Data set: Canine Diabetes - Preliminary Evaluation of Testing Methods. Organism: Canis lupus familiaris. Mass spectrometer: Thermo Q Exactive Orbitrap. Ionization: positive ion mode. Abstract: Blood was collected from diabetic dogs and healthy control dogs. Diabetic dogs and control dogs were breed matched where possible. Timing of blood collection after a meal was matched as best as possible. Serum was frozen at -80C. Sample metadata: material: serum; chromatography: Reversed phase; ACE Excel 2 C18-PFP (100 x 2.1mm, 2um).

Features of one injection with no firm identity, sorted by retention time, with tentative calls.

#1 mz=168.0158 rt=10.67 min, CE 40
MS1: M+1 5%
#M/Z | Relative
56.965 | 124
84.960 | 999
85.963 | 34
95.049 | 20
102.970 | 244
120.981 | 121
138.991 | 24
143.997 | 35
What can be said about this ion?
Likely inorganic or metal-containing ion. Estimated probability 0.80.

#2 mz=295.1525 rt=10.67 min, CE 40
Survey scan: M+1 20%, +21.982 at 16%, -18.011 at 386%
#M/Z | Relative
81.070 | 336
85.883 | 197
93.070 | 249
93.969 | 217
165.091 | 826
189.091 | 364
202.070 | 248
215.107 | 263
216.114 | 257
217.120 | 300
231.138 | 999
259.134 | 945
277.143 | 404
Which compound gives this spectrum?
Ion C16H23O5+, likely [M+H]+ of C16H22O5; structure open. Estimated probability 0.73.
Annotated peaks: 81.070 C6H9+; 93.070 C7H9+; 165.091 C10H13O2+; 189.091 C12H13O2+; 215.107 C14H15O2+ (loss of C2H8O3); 216.114 C14H16O2+•; 231.138 C15H19O2+ (loss of CH2O2 + H2O); 277.143 C16H21O4+ (loss of H2O)
Possible structures for C16H22O5 [M+H]+ (probability): 0.48 Tocopheronic acid, CC1=C(C)C(=O)C(CCC(C)(O)CCC(=O)O)=C(C)C1=O; 0.52 something else

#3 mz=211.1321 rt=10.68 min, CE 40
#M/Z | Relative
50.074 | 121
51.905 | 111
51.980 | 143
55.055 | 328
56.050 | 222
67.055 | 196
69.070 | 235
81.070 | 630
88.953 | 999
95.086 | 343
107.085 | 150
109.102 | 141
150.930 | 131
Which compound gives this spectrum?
Tentative composition C12H19O3+. Estimated probability 0.65. The spectrum may be mixed.
Annotated peaks: 55.055 C4H7+; 67.055 C5H7+; 69.070 C5H9+; 81.070 C6H9+; 95.086 C7H11+; 107.085 C8H11+; 109.102 C8H13+

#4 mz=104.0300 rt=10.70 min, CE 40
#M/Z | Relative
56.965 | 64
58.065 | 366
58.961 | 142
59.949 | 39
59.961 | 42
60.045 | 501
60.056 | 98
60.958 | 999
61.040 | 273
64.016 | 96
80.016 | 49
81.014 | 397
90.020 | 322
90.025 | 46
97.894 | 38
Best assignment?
No confident formula. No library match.

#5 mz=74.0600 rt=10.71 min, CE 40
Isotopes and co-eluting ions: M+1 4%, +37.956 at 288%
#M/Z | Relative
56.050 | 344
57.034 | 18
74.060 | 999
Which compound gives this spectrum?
[M+H]+ of C3H7NO; best candidate, uncertain: Aminoacetone, CC(=O)CN. Estimated probability 0.52.
Annotated peaks: 56.050 C3H6N+ (loss of H2O); 57.034 C3H5O+ (loss of NH3); 74.060 C3H8NO+ (precursor)
Possible structures for C3H7NO [M+H]+ (probability): 0.52 Aminoacetone, CC(=O)CN; 0.48 something else

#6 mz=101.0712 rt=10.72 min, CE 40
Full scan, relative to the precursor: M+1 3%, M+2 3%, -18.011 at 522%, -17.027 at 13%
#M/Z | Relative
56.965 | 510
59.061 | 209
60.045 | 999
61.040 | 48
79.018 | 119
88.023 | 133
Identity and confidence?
Tentative composition C4H9N2O+. Estimated probability 0.88.
Annotated peaks: 59.061 C2H7N2+ (loss of C2H2O); 60.045 C2H6NO+ (loss of C2H3N)

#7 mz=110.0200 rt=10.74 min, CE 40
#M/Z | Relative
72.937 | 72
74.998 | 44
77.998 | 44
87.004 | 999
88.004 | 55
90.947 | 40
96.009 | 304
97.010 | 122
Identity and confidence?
Likely magnesium adduct ion: MgC2H4N3O+. Estimated probability 0.92.

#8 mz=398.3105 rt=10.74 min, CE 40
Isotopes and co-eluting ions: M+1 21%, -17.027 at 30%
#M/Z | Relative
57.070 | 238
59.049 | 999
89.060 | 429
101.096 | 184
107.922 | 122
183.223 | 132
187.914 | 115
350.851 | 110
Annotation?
No confident formula. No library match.

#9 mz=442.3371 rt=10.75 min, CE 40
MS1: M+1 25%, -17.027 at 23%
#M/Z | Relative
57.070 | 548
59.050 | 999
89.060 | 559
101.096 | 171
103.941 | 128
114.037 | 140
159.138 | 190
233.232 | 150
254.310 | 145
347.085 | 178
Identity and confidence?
No confident formula. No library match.

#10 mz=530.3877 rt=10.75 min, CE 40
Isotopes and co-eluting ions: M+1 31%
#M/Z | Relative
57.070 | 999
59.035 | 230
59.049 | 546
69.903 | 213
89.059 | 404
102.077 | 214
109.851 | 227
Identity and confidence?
No confident formula. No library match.

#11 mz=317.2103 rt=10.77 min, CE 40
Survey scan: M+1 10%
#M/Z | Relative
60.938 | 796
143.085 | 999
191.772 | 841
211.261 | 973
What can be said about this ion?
Tentative composition C20H29O3+. Some main peaks are unassigned, so the spectrum may be mixed.

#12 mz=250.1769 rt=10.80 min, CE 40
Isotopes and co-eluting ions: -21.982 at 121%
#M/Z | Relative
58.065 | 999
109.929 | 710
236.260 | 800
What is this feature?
Tentative composition C13H25NNaO2+. This ion alone may not settle the call.

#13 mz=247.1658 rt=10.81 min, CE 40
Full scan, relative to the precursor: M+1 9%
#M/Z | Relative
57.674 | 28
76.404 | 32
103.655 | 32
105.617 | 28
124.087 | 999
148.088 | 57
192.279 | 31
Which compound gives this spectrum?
Tentative composition C12H19N6+. Estimated probability 0.81.
Annotated peaks: 124.087 C6H10N3+; 148.088 C8H10N3+ (loss of C4H9N3)

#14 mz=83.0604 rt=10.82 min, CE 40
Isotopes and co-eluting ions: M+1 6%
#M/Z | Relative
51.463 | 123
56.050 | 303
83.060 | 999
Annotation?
Ion C4H7N2+, likely [M+H]+ of C4H6N2; structure open. This scan alone may not settle the call. Estimated probability 0.90.
Annotated peaks: 56.050 C3H6N+ (loss of HCN); 83.060 C4H7N2+ (precursor)
Possible structures for C4H6N2 [M+H]+ (probability): 0.34 Fomepizole, Cc1cn[nH]c1; 0.06 4-methylimidazole, Cc1cnc[nH]1; 0.60 something else

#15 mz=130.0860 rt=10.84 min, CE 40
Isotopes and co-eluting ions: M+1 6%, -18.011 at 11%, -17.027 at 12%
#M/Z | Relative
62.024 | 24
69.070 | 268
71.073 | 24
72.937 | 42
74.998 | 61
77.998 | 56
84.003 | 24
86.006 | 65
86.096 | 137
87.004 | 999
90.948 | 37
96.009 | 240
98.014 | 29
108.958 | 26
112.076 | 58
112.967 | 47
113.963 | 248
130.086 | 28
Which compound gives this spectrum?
Ion C6H12NO2+, likely [M+H]+ of C6H11NO2; structure open. Some main peaks are unassigned, so the spectrum may be mixed.
